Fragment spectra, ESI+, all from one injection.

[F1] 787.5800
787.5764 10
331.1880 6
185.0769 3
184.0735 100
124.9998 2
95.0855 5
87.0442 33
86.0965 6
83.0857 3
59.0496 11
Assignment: By mass alone: 95.0855 C7H11+, 87.0442 C4H7O2+, 86.0965 C5H12N+, 59.0496 C3H7O+. No formula scored well. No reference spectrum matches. Elutes at 457 s.

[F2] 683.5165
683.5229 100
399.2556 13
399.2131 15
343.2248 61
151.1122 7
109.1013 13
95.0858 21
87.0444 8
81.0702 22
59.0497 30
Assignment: By mass alone: 151.1122 C10H15O+, 109.1013 C8H13+, 95.0858 C7H11+, 87.0444 C4H7O2+, 81.0702 C6H9+, 59.0497 C3H7O+. No formula scored well. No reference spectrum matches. Elutes at 453 s.

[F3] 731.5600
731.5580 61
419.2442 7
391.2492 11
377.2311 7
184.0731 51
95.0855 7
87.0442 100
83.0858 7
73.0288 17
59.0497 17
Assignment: By mass alone: 95.0855 C7H11+, 87.0442 C4H7O2+, 83.0858 C6H11+, 73.0288 C3H5O2+, 59.0497 C3H7O+. Tentative formulas, best first: C48H75O5+ (86% of fragment height). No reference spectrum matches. Elutes at 454 s.

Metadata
Species: Homo sapiens
Acquired on: Q Exactive
Preparation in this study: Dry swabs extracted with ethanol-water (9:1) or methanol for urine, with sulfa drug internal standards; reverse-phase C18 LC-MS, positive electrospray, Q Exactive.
Clinical group: healthy
Extract: ethanol-water (9:1)
Material: vagina
Method: C18 positive ESI, Q Exactive
Study: Amerindians UrbanizationGradient
